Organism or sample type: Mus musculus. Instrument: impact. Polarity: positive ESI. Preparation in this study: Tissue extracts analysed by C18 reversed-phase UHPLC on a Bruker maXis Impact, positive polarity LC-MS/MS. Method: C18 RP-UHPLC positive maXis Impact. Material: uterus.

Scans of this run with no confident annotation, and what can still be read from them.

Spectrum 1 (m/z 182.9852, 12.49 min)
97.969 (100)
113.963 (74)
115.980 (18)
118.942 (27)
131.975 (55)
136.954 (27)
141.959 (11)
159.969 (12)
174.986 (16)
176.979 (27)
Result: Reads as inorganic or metal-containing ion.

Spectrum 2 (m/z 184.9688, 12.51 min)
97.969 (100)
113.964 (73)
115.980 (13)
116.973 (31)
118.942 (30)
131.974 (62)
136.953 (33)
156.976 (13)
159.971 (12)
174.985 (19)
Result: Reads as inorganic or metal-containing ion.

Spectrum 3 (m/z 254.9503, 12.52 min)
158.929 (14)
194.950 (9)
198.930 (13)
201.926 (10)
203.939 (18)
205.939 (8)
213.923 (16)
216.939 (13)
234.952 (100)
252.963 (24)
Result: Reads as inorganic or metal-containing ion.
